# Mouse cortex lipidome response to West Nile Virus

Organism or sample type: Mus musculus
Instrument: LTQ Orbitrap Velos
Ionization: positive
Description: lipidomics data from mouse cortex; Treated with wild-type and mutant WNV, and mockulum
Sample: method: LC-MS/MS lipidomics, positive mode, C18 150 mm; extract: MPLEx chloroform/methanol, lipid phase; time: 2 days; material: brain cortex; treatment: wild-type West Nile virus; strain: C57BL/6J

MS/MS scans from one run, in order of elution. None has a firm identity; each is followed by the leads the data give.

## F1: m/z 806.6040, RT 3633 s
415.320 100 <C27H43O3+>
184.073 81 <C5H15NO4P+>
392.292 37 <C20H43NO4P+>
294.315 33 <C20H40N+>
95.085 19 <C7H11+>
93.070 18 <C7H9+>
91.054 16 <C7H7+>
131.085 16 <C10H11+>
121.101 15 <C9H13+>
119.085 15 <C9H11+>
133.101 12 <C10H13+>
105.070 11 <C8H9+>
117.070 10 <C9H9+>
145.101 10 <C11H13+>
107.085 9 <C8H11+>
147.116 7 <C11H15+>
135.116 7 <C10H15+>
109.101 7 <C8H13+>
361.273 7 <C23H37O3+>
159.117 6 <C12H15+>
243.210 5 <C18H27+>
173.131 5 <C13H17+>
171.117 5 <C13H15+>
129.069 4 <C10H9+>
185.133 4 <C14H17+>
161.132 4 <C12H17+>
312.325 4 <C20H42NO+>
163.147 4
175.148 3
111.080 3
123.116 3
323.273 3
143.086 2
446.340 2
129.054 2
125.000 2
Assignment: Tentative composition C47H85NO7P+.

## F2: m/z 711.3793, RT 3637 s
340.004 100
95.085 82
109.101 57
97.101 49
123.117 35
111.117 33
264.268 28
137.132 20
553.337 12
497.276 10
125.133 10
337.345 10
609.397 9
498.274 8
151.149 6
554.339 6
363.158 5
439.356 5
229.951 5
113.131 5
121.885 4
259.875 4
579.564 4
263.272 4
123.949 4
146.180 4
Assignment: Small ions: 151.149 C11H19+, 137.132 C10H17+, 125.133 C9H17+, 123.117 C9H15+, 111.117 C8H15+, 109.101 C8H13+, 97.101 C7H13+, 95.085 C7H11+.

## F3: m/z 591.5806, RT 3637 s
310.310 100 <C20H40NO+>
308.295 98 <C20H38NO+>
325.321 41 <C20H41N2O+>
327.337 41 <C20H43N2O+>
307.311 29 <C20H39N2+>
309.326 27 <C20H41N2+>
313.273 5
252.268 4
335.255 2
Assignment: Tentatively N-[2-[[(Z)-octadec-9-enoyl]amino]ethyl]octadecanamide, CCCCCCCCC=CCCCCCCCC(=O)NCCNC(=O)CCCCCCCCCCCCCCCCC or a related isomer (C38H74N2O2, [M+H]+). Likely class: Fatty Acyls.
Structure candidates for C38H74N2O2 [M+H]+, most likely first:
64% N-[2-[[(Z)-octadec-9-enoyl]amino]ethyl]octadecanamide, CCCCCCCCC=CCCCCCCCC(=O)NCCNC(=O)CCCCCCCCCCCCCCCCC
36% something else

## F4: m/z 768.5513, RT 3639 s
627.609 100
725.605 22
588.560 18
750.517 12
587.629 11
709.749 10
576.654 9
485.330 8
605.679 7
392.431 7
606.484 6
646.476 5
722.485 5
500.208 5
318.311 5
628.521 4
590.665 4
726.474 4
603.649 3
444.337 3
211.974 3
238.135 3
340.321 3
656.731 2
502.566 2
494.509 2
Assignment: Tentative composition C43H79NO8P+. Much of the strong signal is not assigned to this ion.

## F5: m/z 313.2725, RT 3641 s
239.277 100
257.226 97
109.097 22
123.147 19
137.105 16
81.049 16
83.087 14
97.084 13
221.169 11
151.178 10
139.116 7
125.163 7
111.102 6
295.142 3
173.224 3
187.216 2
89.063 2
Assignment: Tentative composition C19H37O3+. This scan alone may not settle the call.

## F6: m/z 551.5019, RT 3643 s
95.085 100 <C7H11+>
551.503 86 <C35H67O4+ precursor>
109.101 62 <C8H13+>
239.237 42 <C16H31O+>
123.117 41 <C9H15+>
97.101 31 <C7H13+>
137.132 19 <C10H17+>
240.240 16
96.089 13
110.104 12
111.117 9 <C8H15+>
221.226 9 <C16H29+>
125.132 8 <C9H17+>
151.148 7 <C11H19+>
124.120 7
165.163 5 <C12H21+>
98.105 3
222.229 3
139.148 3
99.080 2
179.179 2
Assignment: Ion formula C35H67O4+; adduct and structure open. Likely class: Glycerolipids.

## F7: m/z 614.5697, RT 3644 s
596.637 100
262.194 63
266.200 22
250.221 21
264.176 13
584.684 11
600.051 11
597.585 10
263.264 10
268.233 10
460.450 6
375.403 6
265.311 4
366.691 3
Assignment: Tentative composition C37H76NO5+. This scan alone may not settle the call.

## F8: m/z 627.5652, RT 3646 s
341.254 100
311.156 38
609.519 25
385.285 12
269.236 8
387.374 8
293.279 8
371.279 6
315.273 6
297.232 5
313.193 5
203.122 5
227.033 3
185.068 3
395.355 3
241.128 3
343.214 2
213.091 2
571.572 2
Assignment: Tentative composition C37H75N2O5+. This ion alone may not settle the call.
